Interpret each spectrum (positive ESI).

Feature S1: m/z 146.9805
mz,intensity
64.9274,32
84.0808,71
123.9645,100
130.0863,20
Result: Reads as inorganic or metal-containing ion. (p = 0.80). Retention time: 6.2 min.

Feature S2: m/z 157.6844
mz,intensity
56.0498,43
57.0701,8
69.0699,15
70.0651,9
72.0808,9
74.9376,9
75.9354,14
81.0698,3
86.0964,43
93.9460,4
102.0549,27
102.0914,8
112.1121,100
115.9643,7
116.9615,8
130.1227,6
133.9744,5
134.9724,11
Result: No annotation. Retention time: 6.3 min.

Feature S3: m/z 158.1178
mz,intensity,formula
56.0497,47,C3H6N+
57.0701,8,C4H9+
69.0700,16,C5H9+ (C3H7NO2 lost)
70.0652,8,C4H8N+ (C4H8O2 lost)
71.0492,4,
75.9354,13,
81.0700,4,
86.0964,39,C5H12N+ (C3H4O2 lost)
93.9460,4,
95.0854,4,
102.0549,28,C4H8NO2+ (C4H8 lost)
102.0912,11,C5H12NO+ (C3H4O lost)
112.1121,100,C7H14N+ (CH2O2 lost)
116.9616,6,
130.1228,6,C7H16NO+ (CO lost)
134.9723,12,
140.1432,3,
158.1175,14,C8H16NO2+ precursor
Result: Likely formula C8H15NO2 ([M+H]+, ion C8H16NO2+). (p = 0.80). Retention time: 6.2 min.

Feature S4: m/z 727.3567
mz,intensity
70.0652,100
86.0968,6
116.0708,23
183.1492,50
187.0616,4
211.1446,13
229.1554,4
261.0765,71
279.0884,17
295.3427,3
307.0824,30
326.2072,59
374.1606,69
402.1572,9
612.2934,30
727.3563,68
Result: Fragments with one fitting formula: 116.0708 C5H10NO2+, 86.0968 C5H12N+, 70.0652 C4H8N+. Retention time: 6.2 min.

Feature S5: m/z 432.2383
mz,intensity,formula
69.0336,9,C4H5O+
83.0492,3,
85.0285,3,
93.0700,9,C7H9+
105.0700,100,C8H9+
111.0440,3,
119.0493,4,
121.0649,23,C8H9O+
267.1234,8,C14H19O5+
387.1800,42,C22H27O6+ (C2H7N lost)
432.2381,36,C24H34NO6+ precursor
Result: Ion formula probably C24H34NO6+. (p = 0.85). Retention time: 6.3 min.

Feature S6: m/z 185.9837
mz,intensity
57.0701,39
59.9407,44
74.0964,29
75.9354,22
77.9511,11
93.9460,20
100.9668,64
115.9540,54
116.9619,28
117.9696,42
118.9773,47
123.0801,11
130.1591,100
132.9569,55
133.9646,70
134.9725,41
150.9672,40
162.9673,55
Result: Reads as inorganic or metal-containing ion. (p = 0.80). Retention time: 6.2 min.

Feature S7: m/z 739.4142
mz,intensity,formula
70.0652,100,C4H8N+
86.0963,5,C5H12N+
128.8951,3,
139.1397,3,
183.1498,8,C10H19N2O+
199.1183,3,
206.0554,22,C9H8N3O3+
229.1545,53,C11H21N2O3+
273.1341,23,
301.1292,10,C15H17N4O3+
319.1768,4,
375.8270,3,
439.2913,12,C22H39N4O5+
483.2700,3,
511.2653,12,C26H35N6O5+
739.4103,16,C37H55N8O8+ precursor
Result: Ion formula probably C37H55N8O8+. (p = 0.71). Retention time: 6.2 min.

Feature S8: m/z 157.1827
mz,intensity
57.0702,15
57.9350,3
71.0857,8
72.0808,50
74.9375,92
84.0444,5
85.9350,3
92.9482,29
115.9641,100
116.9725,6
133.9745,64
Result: Not annotated. Retention time: 6.3 min.

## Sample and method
Organism: Pseudomonas aeruginosa
MS platform: Q Exactive
Health: cystic fibrosis clinical isolate
Medium: Lysogeny Broth (LB)
Material: culture
Extract: methanol
Strain: isolate VVP39
Project: P aeruginosa specialized metabolome
Repository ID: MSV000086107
